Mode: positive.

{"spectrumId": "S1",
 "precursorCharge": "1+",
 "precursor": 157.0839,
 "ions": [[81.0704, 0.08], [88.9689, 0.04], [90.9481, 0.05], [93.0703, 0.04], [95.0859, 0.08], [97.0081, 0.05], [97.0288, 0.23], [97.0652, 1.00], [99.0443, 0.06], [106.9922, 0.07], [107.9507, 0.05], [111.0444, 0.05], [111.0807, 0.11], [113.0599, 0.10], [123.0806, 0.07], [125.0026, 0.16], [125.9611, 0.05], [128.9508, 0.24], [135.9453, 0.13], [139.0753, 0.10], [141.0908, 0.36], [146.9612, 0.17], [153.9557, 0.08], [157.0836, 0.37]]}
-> Best ion formula, uncertain: C6H14NaO3+. The call may need more than this one scan. Observed at 44 s.

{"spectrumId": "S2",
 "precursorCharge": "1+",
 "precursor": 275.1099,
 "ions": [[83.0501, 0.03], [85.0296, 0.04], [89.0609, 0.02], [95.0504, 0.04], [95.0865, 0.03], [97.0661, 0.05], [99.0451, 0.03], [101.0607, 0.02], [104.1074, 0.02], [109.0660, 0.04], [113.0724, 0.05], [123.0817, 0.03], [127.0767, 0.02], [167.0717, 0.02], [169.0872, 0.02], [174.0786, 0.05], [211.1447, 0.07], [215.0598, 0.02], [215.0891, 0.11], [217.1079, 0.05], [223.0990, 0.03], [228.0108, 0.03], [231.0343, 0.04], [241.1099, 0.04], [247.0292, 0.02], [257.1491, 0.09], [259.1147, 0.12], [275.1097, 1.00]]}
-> Best ion formula, uncertain: C10H20NaO7+. This scan alone may not settle the call. Observed at 46 s.

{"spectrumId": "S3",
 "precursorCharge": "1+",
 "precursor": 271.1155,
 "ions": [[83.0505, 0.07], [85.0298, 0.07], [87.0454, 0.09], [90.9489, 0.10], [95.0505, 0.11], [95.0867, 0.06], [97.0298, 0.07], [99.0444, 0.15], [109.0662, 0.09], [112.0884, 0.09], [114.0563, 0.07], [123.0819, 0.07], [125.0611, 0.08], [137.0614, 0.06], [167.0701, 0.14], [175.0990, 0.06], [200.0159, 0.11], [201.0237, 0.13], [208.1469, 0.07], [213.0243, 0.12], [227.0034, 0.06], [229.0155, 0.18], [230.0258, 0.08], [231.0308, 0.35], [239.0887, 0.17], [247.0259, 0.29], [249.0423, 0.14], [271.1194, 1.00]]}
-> Losses from the precursor: CH4O to 239.0887. Low-mass fragments fit 99.0444 C5H7O2+. No formula scored well. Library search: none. Observed at 46 s.

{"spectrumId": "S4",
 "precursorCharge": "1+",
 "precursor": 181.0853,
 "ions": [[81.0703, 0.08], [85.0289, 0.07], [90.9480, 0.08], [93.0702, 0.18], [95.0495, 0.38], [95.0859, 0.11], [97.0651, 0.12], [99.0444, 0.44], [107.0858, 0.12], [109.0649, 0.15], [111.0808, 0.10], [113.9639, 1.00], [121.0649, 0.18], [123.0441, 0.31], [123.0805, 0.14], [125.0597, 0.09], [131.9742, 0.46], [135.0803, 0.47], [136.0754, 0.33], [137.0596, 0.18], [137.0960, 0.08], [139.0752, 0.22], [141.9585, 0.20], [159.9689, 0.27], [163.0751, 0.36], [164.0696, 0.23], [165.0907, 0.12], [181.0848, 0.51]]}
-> Best ion formula, uncertain: C10H13O3+. Estimated probability 0.67. Observed at 47 s.
Peak assignments: 81.0703 = C6H9+ | 85.0289 = C4H5O2+ loss of C6H8O | 93.0702 = C7H9+ loss of C3H4O3 | 95.0495 = C6H7O+ loss of C4H6O2 | 95.0859 = C7H11+ loss of C3H2O3 | 97.0651 = C6H9O+ loss of C4H4O2 | 99.0444 = C5H7O2+ loss of C5H6O | 107.0858 = C8H11+ loss of C2H2O3 | 109.0649 = C7H9O+ loss of C3H4O2 | 111.0808 = C7H11O+ loss of C3H2O2 | 121.0649 = C8H9O+ loss of C2H4O2 | 123.0441 = C7H7O2+ loss of C3H6O | 125.0597 = C7H9O2+ loss of C3H4O | 137.0596 = C8H9O2+ loss of C2H4O | 137.0960 = C9H13O+ loss of CO2 | 139.0752 = C8H11O2+ loss of C2H2O | 163.0751 = C10H11O2+ loss of H2O | 181.0848 = precursor

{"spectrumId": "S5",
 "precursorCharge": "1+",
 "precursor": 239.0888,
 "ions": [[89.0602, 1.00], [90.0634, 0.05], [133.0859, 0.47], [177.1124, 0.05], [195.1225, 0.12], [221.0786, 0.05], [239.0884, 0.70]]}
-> Likely formula C10H16O5 ([M+Na]+, ion C10H16NaO5+). This scan alone may not settle the call. Estimated probability 0.81. Observed at 47 s.
Peak assignments: 89.0602 = C4H9O2+ | 133.0859 = C6H13O3+ | 221.0786 = C10H14NaO4+ loss of H2O | 239.0884 = precursor

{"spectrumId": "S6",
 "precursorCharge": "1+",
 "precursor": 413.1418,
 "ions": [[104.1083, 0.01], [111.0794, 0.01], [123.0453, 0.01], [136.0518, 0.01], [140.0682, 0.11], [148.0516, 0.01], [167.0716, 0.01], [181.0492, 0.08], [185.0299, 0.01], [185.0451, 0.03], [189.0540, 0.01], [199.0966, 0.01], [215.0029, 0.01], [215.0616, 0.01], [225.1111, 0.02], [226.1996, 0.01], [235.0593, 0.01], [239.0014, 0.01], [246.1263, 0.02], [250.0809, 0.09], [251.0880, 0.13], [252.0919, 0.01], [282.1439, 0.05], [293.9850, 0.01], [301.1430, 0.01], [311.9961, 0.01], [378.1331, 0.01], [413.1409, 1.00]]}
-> Likely formula C17H26O10 ([M+Na]+, ion C17H26NaO10+). Observed at 47 s.

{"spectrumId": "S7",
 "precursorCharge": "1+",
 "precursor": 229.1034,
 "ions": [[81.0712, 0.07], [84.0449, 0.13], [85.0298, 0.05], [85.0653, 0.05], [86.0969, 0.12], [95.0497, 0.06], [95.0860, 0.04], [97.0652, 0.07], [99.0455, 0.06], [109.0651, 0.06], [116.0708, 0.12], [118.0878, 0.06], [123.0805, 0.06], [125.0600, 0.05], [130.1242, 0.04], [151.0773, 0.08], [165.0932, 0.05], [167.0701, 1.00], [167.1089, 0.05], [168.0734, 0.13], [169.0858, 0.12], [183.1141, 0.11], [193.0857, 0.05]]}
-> No formula scored well. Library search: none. Observed at 48 s.

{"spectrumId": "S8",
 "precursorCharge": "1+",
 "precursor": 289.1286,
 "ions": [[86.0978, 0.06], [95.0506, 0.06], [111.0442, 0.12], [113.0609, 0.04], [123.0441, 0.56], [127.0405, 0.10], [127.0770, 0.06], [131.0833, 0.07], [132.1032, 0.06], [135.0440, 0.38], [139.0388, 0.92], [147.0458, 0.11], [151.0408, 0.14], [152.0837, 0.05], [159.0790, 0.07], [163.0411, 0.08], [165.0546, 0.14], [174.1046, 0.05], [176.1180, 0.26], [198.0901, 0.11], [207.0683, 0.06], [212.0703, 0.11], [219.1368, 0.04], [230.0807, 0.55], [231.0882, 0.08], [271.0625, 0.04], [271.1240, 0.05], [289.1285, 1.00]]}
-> Likely formula C14H16N4O3 ([M+H]+, ion C14H17N4O3+). Estimated probability 0.76. Observed at 49 s.
Peak assignments: 111.0442 = C6H7O2+ | 123.0441 = C7H7O2+ | 135.0440 = C8H7O2+ | 139.0388 = C7H7O3+ | 165.0546 = C9H9O3+ | 176.1180 = C10H14N3+ | 198.0901 = C11H10N4+• | 212.0703 = C13H10NO2+ loss of CH7N3O | 230.0807 = C13H12NO3+ loss of CH5N3 | 231.0882 = C11H11N4O2+ loss of C3H6O | 289.1285 = precursor

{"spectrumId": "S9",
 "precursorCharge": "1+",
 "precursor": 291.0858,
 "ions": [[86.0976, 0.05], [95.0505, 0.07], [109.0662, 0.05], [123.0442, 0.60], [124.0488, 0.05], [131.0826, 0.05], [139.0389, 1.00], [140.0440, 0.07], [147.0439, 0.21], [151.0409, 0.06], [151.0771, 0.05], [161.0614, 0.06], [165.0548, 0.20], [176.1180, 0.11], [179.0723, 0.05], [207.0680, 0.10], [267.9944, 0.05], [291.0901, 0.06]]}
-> [M+H]+ of C15H14O6; best candidate, uncertain: epicatechin, Oc1cc(O)c2c(c1)OC(c1ccc(O)c(O)c1)C(O)C2. Class: Flavonoids. Estimated probability 0.66. Observed at 50 s.
Peak assignments: 123.0442 = C7H7O2+ | 139.0389 = C7H7O3+ | 147.0439 = C9H7O2+ | 165.0548 = C9H9O3+
Chance of each structure for C15H14O6 [M+H]+: epicatechin, Oc1cc(O)c2c(c1)OC(c1ccc(O)c(O)c1)C(O)C2, p=0.66 | Oc1cc(O)c(CC2OC2c2ccc(O)c(O)c2)c(O)c1, p=0.03 | not listed, p=0.31

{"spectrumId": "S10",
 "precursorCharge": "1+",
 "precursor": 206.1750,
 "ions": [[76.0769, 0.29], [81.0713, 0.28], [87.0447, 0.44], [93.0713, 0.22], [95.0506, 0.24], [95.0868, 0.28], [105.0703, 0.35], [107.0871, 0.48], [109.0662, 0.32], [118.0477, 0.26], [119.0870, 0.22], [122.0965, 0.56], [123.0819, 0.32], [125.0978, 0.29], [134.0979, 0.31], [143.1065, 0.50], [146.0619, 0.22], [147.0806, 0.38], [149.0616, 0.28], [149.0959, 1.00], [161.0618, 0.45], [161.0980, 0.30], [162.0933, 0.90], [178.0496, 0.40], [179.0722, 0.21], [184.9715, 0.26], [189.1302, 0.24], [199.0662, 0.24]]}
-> Best ion formula, uncertain: C10H24NO3+. Much of the strong signal is not assigned to this ion. Observed at 51 s.

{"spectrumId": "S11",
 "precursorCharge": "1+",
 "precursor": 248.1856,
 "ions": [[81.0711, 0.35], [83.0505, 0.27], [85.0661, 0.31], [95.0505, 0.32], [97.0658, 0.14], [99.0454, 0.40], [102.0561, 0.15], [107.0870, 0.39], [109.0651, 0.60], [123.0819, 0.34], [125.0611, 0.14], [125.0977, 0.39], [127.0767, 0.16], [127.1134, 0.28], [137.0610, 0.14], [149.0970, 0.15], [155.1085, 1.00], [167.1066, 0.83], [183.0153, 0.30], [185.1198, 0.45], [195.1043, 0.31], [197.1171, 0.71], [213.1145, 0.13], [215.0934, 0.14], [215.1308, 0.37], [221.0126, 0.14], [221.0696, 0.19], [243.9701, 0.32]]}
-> Likely formula C12H22O4 ([M+NH4]+, ion C12H26NO4+). Much of the strong signal is not assigned to this ion. Observed at 52 s.

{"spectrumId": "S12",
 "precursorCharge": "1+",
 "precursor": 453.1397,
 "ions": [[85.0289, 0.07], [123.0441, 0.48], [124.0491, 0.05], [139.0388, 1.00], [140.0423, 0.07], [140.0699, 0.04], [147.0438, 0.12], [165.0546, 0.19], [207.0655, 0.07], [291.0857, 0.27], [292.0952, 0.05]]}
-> [M+H]+ of C21H24O11; a weak lead is Catechin 7-O-glucopyranoside, OCC1OC(Oc2cc(O)c3c(c2)OC(c2ccc(O)c(O)c2)C(O)C3)C(O)C(O)C1O or something close to it. Class: Flavonoids. Estimated probability 0.50. Observed at 52 s.
Peak assignments: 85.0289 = C4H5O2+ | 123.0441 = C7H7O2+ | 139.0388 = C7H7O3+ | 147.0438 = C9H7O2+ | 165.0546 = C9H9O3+ | 207.0655 = C11H11O4+ | 291.0857 = C15H15O6+
Chance of each structure for C21H24O11 [M+H]+: Catechin 7-O-glucopyranoside, OCC1OC(Oc2cc(O)c3c(c2)OC(c2ccc(O)c(O)c2)C(O)C3)C(O)C(O)C1O, p=0.50 | Catechin-5-O-glucoside, OCC1OC(Oc2cc(O)cc3c2CC(O)C(c2ccc(O)c(O)c2)O3)C(O)C(O)C1O, p=0.17 | Catechin 4'-O-glucopyranoside, OCC1OC(Oc2ccc(C3Oc4cc(O)cc(O)c4CC3O)cc2O)C(O)C(O)C1O, p=0.07 | Catechin 3'-glucoside, OCC1OC(Oc2cc(C3Oc4cc(O)cc(O)c4CC3O)ccc2O)C(O)C(O)C1O, p=0.05 | not listed, p=0.21

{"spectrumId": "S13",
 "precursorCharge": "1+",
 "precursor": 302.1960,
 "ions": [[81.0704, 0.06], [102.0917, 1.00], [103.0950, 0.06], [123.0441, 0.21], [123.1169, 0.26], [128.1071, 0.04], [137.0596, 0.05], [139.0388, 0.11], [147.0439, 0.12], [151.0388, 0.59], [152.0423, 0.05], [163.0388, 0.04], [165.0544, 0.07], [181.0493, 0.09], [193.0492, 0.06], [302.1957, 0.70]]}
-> Likely CC1(C)CC(OC(=O)CCC(=O)O)CC(C)(C)N1CCO (C15H27NO5, [M+H]+). Estimated probability 0.70. Observed at 52 s.
Peak assignments: 81.0704 = C6H9+ | 102.0917 = C5H12NO+ | 123.0441 = C7H7O2+ | 123.1169 = C9H15+ | 128.1071 = C7H14NO+ | 137.0596 = C8H9O2+ | 139.0388 = C7H7O3+ | 147.0439 = C9H7O2+ | 151.0388 = C8H7O3+ | 163.0388 = C9H7O3+ | 165.0544 = C9H9O3+ | 302.1957 = precursor
Chance of each structure for C15H27NO5 [M+H]+: CC1(C)CC(OC(=O)CCC(=O)O)CC(C)(C)N1CCO, p=0.70 | not listed, p=0.30

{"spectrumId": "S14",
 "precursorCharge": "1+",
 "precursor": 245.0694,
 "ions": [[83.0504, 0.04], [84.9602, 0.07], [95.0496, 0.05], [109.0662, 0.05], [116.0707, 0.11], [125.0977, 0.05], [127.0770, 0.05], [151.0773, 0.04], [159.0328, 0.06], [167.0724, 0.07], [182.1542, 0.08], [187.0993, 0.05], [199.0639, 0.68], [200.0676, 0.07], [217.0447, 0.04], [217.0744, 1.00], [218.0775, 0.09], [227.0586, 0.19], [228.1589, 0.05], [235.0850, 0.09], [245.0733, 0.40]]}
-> Likely metal adduct ion. This scan alone may not settle the call. Estimated probability 0.83. Observed at 52 s.

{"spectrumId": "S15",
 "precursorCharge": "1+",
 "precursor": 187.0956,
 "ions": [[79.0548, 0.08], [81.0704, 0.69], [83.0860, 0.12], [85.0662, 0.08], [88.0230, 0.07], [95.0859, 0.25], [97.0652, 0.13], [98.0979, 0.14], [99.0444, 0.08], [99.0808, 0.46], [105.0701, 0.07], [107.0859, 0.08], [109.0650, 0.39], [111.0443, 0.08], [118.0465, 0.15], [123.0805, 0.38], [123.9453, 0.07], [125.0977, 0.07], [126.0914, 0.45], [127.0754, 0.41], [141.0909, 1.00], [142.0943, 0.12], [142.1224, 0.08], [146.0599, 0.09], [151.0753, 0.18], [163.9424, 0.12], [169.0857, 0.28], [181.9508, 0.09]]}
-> Best ion formula, uncertain: C9H15O4+. This scan alone may not settle the call. Estimated probability 0.76. Observed at 53 s.
Peak assignments: 79.0548 = C6H7+ | 81.0704 = C6H9+ | 83.0860 = C6H11+ | 95.0859 = C7H11+ loss of C2H4O4 | 97.0652 = C6H9O+ loss of C3H6O3 | 99.0444 = C5H7O2+ loss of C4H8O2 | 99.0808 = C6H11O+ loss of C3H4O3 | 105.0701 = C8H9+ loss of CH6O4 | 107.0859 = C8H11+ loss of CH4O4 | 109.0650 = C7H9O+ loss of C2H6O3 | 111.0443 = C6H7O2+ loss of C3H8O2 | 127.0754 = C7H11O2+ loss of C2H4O2 | 141.0909 = C8H13O2+ loss of CH2O2 | 151.0753 = C9H11O2+ loss of 2 H2O | 169.0857 = C9H13O3+ loss of H2O

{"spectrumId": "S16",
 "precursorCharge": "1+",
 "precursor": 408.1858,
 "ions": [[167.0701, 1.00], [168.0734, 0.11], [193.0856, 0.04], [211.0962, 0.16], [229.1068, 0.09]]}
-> [M+NH4]+ of C17H26O10; a weak lead is COc1cc(CC(O)CO)cc(OC)c1OC1OC(CO)C(O)C(O)C1O or something close to it. Estimated probability 0.53. Observed at 53 s.
Peak assignments: 167.0701 = C9H11O3+ | 193.0856 = C11H13O3+ | 211.0962 = C11H15O4+ | 229.1068 = C11H17O5+
Chance of each structure for C17H26O10 [M+NH4]+: COc1cc(CC(O)CO)cc(OC)c1OC1OC(CO)C(O)C(O)C1O, p=0.53 | Todatriol glucoside, COc1cc(CC(O)COC2OC(CO)C(O)C(O)C2O)cc(O)c1OC, p=0.10 | COc1cc(CC(O)COC2OC(CO)C(O)C(O)C2O)cc(OC)c1O, p=0.06 | not listed, p=0.31

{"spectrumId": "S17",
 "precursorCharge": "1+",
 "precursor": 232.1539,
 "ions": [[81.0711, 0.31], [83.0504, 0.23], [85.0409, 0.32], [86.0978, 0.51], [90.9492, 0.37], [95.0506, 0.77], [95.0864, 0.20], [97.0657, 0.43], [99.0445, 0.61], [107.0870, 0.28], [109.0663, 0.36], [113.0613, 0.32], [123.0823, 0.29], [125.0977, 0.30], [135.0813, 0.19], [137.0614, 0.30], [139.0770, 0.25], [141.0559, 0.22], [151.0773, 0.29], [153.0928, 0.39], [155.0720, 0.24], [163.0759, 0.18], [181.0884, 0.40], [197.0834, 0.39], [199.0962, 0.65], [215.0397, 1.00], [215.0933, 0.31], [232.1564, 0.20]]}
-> Likely formula C11H18O4 ([M+NH4]+, ion C11H22NO4+). Much of the strong signal is not assigned to this ion. Observed at 55 s.

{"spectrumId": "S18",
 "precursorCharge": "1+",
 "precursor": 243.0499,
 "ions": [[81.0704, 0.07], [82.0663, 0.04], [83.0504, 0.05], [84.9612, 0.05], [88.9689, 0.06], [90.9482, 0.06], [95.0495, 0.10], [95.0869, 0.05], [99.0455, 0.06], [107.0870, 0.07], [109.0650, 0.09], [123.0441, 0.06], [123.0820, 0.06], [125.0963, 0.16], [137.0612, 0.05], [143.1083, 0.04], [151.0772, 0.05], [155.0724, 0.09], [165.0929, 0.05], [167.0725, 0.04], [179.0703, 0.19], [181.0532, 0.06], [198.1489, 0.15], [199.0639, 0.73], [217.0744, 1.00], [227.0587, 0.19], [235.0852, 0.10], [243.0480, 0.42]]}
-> Low-mass fragments fit 123.0441 C7H7O2+, 109.0650 C7H9O+, 95.0495 C6H7O+, 81.0704 C6H9+. No formula scored well. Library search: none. Observed at 55 s.

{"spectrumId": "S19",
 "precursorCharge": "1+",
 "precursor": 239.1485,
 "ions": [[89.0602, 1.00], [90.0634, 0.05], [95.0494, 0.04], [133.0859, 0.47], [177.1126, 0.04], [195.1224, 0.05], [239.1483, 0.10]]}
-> Likely pentaethylene glycol, OCCOCCOCCOCCOCCO (C10H22O6, [M+H]+). Class: Organooxygen compounds. Estimated probability 0.77. Observed at 57 s.
Peak assignments: 89.0602 = C4H9O2+ (piece *CCOCCO) | 95.0494 = C6H7O+ | 133.0859 = C6H13O3+ (piece *CCOCCOCCO) | 177.1126 = C8H17O4+ (piece *CCOCCOCCOCCO) | 195.1224 = C8H19O5+ loss of C2H4O | 239.1483 = precursor
Chance of each structure for C10H22O6 [M+H]+: pentaethylene glycol, OCCOCCOCCOCCOCCO, p=0.77 | not listed, p=0.23

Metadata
Source given for the study: drinking fountain
Instrument: Q Exactive
Preparation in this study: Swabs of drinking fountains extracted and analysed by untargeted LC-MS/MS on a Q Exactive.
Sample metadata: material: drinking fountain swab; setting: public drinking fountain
Data set: Wide MS Course Human Habitat Group 5
Tags: Metabolomics, Meta-metabolimcs
